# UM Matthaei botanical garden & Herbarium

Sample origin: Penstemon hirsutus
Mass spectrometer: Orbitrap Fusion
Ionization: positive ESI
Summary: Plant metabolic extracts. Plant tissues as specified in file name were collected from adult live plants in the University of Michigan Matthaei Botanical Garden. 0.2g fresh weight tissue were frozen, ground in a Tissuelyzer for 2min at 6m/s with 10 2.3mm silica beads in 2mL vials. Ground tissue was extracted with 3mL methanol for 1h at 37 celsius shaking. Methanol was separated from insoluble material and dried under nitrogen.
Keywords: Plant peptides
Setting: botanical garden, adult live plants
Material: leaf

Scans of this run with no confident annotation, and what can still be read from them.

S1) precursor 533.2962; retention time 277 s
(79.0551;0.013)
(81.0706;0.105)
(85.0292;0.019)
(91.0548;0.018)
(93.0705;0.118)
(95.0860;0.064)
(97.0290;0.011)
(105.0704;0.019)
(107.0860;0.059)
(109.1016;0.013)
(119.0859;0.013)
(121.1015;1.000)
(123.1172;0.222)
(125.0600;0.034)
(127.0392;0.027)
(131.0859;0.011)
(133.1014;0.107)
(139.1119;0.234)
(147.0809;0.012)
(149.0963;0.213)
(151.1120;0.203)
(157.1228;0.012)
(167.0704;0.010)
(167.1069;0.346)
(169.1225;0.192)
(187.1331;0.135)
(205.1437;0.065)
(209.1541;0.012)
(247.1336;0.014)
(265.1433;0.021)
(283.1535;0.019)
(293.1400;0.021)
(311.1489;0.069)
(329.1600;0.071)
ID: C26H45O11+; most likely C26H44O11 as [M+H]+. No structure assigned.
Peak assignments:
m/z 81.0706 C6H9+
m/z 93.0705 C7H9+
m/z 95.0860 C7H11+
m/z 107.0860 C8H11+
m/z 123.1172 C9H15+
m/z 133.1014 C10H13+
m/z 139.1119 C9H15O+
m/z 151.1120 C10H15O+
m/z 169.1225 C10H17O2+
m/z 187.1331 C10H19O3+
m/z 205.1437 C10H21O4+
m/z 311.1489 C16H23O6+
m/z 329.1600 C16H25O7+

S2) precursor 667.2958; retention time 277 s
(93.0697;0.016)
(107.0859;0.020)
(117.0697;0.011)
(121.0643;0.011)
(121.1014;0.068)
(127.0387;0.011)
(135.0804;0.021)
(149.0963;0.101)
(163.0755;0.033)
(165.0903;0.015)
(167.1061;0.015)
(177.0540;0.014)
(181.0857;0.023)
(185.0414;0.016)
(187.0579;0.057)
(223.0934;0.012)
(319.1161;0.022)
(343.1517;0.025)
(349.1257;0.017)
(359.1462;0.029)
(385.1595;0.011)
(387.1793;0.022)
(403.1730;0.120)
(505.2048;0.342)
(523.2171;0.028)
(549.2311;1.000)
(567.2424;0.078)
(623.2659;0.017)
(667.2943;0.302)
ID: C31H48NaO14+; most likely C31H48O14 as [M+Na]+. No structure assigned.
Peak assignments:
m/z 187.0579 C6H12NaO5+
m/z 403.1730 C20H28NaO7+
m/z 505.2048 C24H34NaO10+
m/z 667.2943 precursor

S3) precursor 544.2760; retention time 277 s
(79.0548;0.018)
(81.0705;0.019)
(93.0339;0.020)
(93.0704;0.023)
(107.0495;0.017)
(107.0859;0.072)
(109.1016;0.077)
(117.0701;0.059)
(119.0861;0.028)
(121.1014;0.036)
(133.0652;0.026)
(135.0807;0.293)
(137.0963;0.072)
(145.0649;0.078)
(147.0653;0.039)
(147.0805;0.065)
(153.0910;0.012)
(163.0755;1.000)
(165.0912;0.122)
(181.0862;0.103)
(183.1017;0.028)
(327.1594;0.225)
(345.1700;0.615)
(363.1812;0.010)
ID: Best ion formula, uncertain: C26H42NO11+. This ion alone may not settle the call.
Peak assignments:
m/z 107.0859 C8H11+
m/z 109.1016 C8H13+
m/z 117.0701 C9H9+
m/z 137.0963 C9H13O+
m/z 145.0649 C10H9O+
m/z 181.0862 C10H13O3+

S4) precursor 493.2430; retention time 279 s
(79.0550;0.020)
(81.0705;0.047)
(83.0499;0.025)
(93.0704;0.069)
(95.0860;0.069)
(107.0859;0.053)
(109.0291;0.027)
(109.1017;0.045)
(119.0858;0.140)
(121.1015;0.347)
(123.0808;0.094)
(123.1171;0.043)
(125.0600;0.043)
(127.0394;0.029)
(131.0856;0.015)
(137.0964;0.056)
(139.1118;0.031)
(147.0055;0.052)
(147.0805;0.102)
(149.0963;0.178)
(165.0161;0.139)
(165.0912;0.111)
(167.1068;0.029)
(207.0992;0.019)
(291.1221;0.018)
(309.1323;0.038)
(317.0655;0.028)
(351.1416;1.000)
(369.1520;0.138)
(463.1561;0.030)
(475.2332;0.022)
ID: Ion formula C26H37O9+; adduct and structure open. This scan alone may not settle the call.

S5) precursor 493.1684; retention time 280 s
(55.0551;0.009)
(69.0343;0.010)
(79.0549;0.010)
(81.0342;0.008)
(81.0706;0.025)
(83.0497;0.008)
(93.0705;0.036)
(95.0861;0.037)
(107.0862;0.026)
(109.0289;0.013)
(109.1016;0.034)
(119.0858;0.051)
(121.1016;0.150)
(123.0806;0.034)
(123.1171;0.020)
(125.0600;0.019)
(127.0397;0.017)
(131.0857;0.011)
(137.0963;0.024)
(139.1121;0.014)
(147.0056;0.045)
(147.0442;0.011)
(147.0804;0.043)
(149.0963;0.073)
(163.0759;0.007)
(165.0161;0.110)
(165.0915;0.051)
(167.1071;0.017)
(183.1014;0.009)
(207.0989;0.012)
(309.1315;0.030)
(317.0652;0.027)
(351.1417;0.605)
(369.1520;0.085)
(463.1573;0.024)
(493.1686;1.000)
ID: Best ion formula, uncertain: C22H30NaO11+.
Peak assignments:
m/z 81.0706 C6H9+
m/z 93.0705 C7H9+
m/z 95.0861 C7H11+
m/z 107.0862 C8H11+
m/z 109.1016 C8H13+
m/z 119.0858 C9H11+
m/z 123.0806 C8H11O+
m/z 147.0056 C6H4NaO3+
m/z 165.0161 C6H6NaO4+
m/z 309.1315 C14H22NaO6+
m/z 351.1417 C16H24NaO7+
m/z 369.1520 C16H26NaO8+
m/z 463.1573 C21H28NaO10+ (loss of CH2O)
m/z 493.1686 precursor

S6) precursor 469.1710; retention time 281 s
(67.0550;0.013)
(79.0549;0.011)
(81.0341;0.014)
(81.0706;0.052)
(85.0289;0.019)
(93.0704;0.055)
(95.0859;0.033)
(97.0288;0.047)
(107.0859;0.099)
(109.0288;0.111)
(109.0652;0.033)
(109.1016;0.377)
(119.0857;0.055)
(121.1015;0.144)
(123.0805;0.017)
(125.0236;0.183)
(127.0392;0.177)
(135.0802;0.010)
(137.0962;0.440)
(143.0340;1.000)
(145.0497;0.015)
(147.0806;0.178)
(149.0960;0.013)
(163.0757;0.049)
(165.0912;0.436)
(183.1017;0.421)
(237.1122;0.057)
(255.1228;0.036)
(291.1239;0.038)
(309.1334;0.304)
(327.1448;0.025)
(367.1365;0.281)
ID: C22H29O11+; most likely C22H28O11 as [M+H]+. No structure assigned.
Peak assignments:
m/z 81.0706 C6H9+
m/z 93.0704 C7H9+
m/z 97.0288 C5H5O2+
m/z 107.0859 C8H11+
m/z 109.0288 C6H5O2+
m/z 109.1016 C8H13+
m/z 119.0857 C9H11+
m/z 125.0236 C6H5O3+
m/z 127.0392 C6H7O3+
m/z 137.0962 C9H13O+
m/z 143.0340 C6H7O4+
m/z 183.1017 C10H15O3+
m/z 237.1122 C13H17O4+
m/z 309.1334 C16H21O6+

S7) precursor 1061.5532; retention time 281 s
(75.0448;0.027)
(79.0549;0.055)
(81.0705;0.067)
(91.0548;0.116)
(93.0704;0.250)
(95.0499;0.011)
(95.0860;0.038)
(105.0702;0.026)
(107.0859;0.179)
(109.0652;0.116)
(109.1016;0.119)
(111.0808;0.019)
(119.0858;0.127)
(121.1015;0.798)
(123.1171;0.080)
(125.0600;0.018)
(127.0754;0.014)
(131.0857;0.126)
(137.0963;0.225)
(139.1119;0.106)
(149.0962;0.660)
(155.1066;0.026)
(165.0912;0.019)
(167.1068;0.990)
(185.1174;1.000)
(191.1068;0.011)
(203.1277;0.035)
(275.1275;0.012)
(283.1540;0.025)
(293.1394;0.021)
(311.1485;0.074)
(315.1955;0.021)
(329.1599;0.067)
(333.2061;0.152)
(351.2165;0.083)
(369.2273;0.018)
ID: Best ion formula, uncertain: C52H85O22+.
Ranked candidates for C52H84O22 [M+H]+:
CC(C)=CC1CC(C)(OC2OCC(O)C(O)C2O)C2C3CCC4C5(C)CCC(OC6OC(CO)C(O)C(OC7OC(CO)C(O)C(O)C7O)C6OC6OC(CO)C(O)C6O)C(C)(C)C5CCC4(C)C34COC2(C4)O1, p=0.13
not listed, p=0.87
Peak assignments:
m/z 79.0549 C6H7+
m/z 81.0705 C6H9+
m/z 91.0548 C7H7+
m/z 93.0704 C7H9+
m/z 107.0859 C8H11+
m/z 109.0652 C7H9O+
m/z 109.1016 C8H13+
m/z 119.0858 C9H11+
m/z 123.1171 C9H15+
m/z 131.0857 C10H11+
m/z 137.0963 C9H13O+
m/z 139.1119 C9H15O+
m/z 185.1174 C10H17O3+
m/z 311.1485 C16H23O6+
m/z 329.1599 C16H25O7+
m/z 333.2061 C20H29O4+
m/z 351.2165 C20H31O5+

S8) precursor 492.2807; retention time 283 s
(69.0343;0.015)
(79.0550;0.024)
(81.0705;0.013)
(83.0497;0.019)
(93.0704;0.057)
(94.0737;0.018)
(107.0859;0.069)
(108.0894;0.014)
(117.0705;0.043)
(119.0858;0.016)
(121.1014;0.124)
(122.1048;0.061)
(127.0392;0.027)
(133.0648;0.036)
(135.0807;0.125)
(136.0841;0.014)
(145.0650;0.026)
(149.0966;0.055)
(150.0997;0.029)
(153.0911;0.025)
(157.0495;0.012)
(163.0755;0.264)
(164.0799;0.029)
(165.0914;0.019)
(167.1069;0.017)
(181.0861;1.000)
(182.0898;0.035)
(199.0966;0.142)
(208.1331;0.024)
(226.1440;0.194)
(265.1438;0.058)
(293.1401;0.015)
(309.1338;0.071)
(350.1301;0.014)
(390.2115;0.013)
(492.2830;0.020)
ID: Best ion formula, uncertain: C23H42NO10+.
Peak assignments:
m/z 93.0704 C7H9+
m/z 107.0859 C8H11+
m/z 117.0705 C9H9+
m/z 181.0861 C10H13O3+
m/z 199.0966 C10H15O4+
m/z 226.1440 C12H20NO3+
m/z 265.1438 C15H21O4+
m/z 492.2830 precursor

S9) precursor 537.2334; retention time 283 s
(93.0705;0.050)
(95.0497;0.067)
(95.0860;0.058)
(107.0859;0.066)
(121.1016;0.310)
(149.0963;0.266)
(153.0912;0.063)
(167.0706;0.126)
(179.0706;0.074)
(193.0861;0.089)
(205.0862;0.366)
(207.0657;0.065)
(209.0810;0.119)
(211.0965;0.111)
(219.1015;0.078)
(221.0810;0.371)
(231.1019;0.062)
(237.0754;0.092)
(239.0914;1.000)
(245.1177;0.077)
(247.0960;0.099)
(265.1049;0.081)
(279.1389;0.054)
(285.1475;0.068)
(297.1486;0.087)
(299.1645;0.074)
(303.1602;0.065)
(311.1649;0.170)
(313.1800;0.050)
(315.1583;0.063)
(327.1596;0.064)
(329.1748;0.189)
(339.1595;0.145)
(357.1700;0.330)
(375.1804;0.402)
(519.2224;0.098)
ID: Best ion formula, uncertain: C27H37O11+. This scan alone may not settle the call.
Peak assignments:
m/z 93.0705 C7H9+
m/z 95.0497 C6H7O+
m/z 95.0860 C7H11+
m/z 107.0859 C8H11+
m/z 153.0912 C9H13O2+
m/z 167.0706 C9H11O3+
m/z 179.0706 C10H11O3+
m/z 193.0861 C11H13O3+
m/z 205.0862 C12H13O3+
m/z 207.0657 C11H11O4+
m/z 209.0810 C11H13O4+
m/z 211.0965 C11H15O4+
m/z 219.1015 C13H15O3+
m/z 221.0810 C12H13O4+
m/z 231.1019 C14H15O3+
m/z 237.0754 C12H13O5+
m/z 239.0914 C12H15O5+
m/z 245.1177 C15H17O3+
m/z 247.0960 C14H15O4+
m/z 279.1389 C19H19O2+
m/z 285.1475 C18H21O3+
m/z 297.1486 C19H21O3+
m/z 299.1645 C19H23O3+
m/z 303.1602 C18H23O4+
m/z 311.1649 C20H23O3+
m/z 313.1800 C20H25O3+
m/z 315.1583 C19H23O4+
m/z 327.1596 C20H23O4+
m/z 329.1748 C20H25O4+
m/z 339.1595 C21H23O4+
m/z 357.1700 C21H25O5+
m/z 375.1804 C21H27O6+
m/z 519.2224 C27H35O10+ (loss of H2O)

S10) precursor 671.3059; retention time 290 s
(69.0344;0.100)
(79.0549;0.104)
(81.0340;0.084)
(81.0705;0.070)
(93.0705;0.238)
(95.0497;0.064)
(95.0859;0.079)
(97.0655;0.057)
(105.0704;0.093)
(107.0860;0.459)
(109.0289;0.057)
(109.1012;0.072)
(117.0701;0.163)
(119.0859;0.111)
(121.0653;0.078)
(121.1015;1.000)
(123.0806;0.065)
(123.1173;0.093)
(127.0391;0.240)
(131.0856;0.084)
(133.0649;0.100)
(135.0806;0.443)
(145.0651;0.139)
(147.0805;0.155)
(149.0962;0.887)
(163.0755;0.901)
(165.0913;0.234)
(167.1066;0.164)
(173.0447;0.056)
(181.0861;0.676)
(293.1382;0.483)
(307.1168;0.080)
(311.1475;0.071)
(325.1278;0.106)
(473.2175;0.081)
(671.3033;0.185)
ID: Best ion formula, uncertain: C36H47O12+.
Peak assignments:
m/z 69.0344 C4H5O+
m/z 79.0549 C6H7+
m/z 81.0340 C5H5O+
m/z 81.0705 C6H9+
m/z 93.0705 C7H9+
m/z 95.0497 C6H7O+
m/z 95.0859 C7H11+
m/z 97.0655 C6H9O+
m/z 105.0704 C8H9+
m/z 107.0860 C8H11+
m/z 109.0289 C6H5O2+
m/z 109.1012 C8H13+
m/z 117.0701 C9H9+
m/z 119.0859 C9H11+
m/z 121.0653 C8H9O+
m/z 123.0806 C8H11O+
m/z 123.1173 C9H15+
m/z 127.0391 C6H7O3+
m/z 131.0856 C10H11+
m/z 133.0649 C9H9O+
m/z 145.0651 C10H9O+
m/z 173.0447 C7H9O5+
m/z 181.0861 C10H13O3+
m/z 293.1382 C16H21O5+
m/z 307.1168 C16H19O6+
m/z 325.1278 C16H21O7+
m/z 473.2175 C26H33O8+
m/z 671.3033 precursor

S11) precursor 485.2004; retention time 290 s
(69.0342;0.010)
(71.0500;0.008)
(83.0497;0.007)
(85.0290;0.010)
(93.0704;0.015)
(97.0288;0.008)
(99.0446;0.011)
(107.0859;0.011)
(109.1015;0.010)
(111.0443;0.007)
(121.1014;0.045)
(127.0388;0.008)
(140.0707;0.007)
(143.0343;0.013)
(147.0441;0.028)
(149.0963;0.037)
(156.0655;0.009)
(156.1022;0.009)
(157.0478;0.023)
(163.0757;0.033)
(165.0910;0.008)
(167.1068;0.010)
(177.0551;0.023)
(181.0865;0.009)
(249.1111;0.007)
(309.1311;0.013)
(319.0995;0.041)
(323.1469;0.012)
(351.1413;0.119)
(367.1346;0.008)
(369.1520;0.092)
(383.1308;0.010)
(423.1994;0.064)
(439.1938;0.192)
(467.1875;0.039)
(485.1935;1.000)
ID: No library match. Candidate ion formulas, none certain: C21H34NaO11+ (score 0.64, explains 100%); C27H33O6S+ (score 0.08, explains 96%). If right, neutral C21H34O11, [M+Na]+. If C21H34NaO11+: fragment formulas: 467.1875 C21H32NaO10+, 439.1938 C20H32NaO9+, 423.1994 C20H32NaO8+, 383.1308 C16H24NaO9+, 369.1520 C16H26NaO8+, 351.1413 C16H24NaO7+, 323.1469 C15H24NaO6+, 319.0995 C11H20NaO9+, 309.1311 C14H22NaO6+, 181.0865 C10H13O3+, 177.0551 C10H9O3+, 157.0478 C5H10NaO4+, 147.0441 C9H7O2+, 143.0343 C6H7O4+, 127.0388 C6H7O3+, 109.1015 C8H13+, 107.0859 C8H11+, 99.0446 C5H7O2+, 97.0288 C5H5O2+, 93.0704 C7H9+, 85.0290 C4H5O2+, 71.0500 C4H7O+, 69.0342 C4H5O+. Mass differences fit CH2O2 to 439.1938.

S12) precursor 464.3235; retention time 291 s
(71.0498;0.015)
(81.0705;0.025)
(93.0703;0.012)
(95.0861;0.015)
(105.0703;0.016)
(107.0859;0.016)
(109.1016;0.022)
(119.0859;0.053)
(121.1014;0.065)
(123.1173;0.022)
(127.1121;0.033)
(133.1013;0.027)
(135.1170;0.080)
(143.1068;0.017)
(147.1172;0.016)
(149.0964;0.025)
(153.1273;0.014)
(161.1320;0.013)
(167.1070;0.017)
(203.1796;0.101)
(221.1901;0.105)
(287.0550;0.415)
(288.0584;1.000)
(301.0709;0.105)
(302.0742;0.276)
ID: Best ion formula, uncertain: C23H46NO8+. This scan alone may not settle the call. Some main peaks are unassigned, so the spectrum may be mixed.

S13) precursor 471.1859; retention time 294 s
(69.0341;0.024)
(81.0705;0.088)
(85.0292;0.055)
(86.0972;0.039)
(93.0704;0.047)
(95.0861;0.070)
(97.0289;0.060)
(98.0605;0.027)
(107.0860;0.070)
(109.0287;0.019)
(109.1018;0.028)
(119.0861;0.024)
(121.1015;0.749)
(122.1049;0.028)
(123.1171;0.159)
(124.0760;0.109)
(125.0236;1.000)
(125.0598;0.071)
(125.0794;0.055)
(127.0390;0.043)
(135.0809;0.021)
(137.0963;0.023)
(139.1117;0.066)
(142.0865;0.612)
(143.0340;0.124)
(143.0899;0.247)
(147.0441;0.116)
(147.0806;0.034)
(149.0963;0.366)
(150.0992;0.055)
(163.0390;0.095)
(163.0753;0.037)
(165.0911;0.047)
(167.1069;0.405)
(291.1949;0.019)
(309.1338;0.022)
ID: Best ion formula, uncertain: C22H31O11+.
Peak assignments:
m/z 81.0705 C6H9+
m/z 85.0292 C4H5O2+
m/z 93.0704 C7H9+
m/z 95.0861 C7H11+
m/z 97.0289 C5H5O2+
m/z 107.0860 C8H11+
m/z 123.1171 C9H15+
m/z 125.0236 C6H5O3+
m/z 125.0598 C7H9O2+
m/z 127.0390 C6H7O3+
m/z 139.1117 C9H15O+
m/z 143.0340 C6H7O4+
m/z 147.0441 C9H7O2+
m/z 163.0390 C9H7O3+

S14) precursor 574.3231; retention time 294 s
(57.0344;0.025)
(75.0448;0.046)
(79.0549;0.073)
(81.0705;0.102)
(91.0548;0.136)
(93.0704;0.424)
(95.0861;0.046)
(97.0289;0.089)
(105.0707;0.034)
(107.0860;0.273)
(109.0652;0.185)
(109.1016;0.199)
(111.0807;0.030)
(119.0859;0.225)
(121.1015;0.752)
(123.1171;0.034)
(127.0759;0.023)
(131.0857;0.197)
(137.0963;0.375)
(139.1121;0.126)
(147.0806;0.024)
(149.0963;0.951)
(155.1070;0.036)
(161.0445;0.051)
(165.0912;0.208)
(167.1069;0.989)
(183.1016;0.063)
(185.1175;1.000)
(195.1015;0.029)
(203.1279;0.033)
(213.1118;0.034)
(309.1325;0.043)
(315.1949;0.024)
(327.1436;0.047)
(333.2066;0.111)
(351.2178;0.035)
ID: C28H48NO11+; most likely C28H44O11 as [M+NH4]+. No structure assigned.
Peak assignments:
m/z 75.0448 C3H7O2+
m/z 79.0549 C6H7+
m/z 81.0705 C6H9+
m/z 91.0548 C7H7+
m/z 93.0704 C7H9+
m/z 95.0861 C7H11+
m/z 97.0289 C5H5O2+
m/z 107.0860 C8H11+
m/z 109.0652 C7H9O+
m/z 109.1016 C8H13+
m/z 119.0859 C9H11+
m/z 131.0857 C10H11+
m/z 137.0963 C9H13O+
m/z 139.1121 C9H15O+
m/z 161.0445 C6H9O5+
m/z 183.1016 C10H15O3+
m/z 185.1175 C10H17O3+
m/z 309.1325 C16H21O6+
m/z 327.1436 C16H23O7+
m/z 333.2066 C20H29O4+

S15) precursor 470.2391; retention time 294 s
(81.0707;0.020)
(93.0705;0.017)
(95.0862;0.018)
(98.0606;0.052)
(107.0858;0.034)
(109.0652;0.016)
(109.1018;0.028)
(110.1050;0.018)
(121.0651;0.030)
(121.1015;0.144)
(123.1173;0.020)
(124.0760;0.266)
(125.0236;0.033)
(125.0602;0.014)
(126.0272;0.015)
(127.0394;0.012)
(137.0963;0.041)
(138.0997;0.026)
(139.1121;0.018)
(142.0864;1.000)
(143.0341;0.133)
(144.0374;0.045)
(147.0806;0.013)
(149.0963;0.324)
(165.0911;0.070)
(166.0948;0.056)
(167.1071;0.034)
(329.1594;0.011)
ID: Best ion formula, uncertain: C23H36NO9+. This scan alone may not settle the call.
Peak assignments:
m/z 137.0963 C9H13O+
m/z 143.0341 C6H7O4+

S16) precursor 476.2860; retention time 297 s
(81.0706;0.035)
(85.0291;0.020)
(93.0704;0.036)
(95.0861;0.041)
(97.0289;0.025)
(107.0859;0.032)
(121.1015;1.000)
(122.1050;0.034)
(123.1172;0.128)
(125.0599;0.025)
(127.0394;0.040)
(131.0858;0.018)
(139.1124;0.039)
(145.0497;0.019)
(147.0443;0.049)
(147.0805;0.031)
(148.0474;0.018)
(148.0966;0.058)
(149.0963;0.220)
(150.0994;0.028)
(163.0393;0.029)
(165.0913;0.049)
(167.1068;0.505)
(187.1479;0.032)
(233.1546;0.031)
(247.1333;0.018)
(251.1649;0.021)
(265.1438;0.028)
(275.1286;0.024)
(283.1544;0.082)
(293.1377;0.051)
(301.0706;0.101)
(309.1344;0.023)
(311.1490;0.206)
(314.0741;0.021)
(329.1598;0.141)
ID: Best ion formula, uncertain: C23H42NO9+.
Peak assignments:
m/z 95.0861 C7H11+
m/z 123.1172 C9H15+
m/z 147.0443 C9H7O2+
m/z 283.1544 C15H23O5+
m/z 329.1598 C16H25O7+
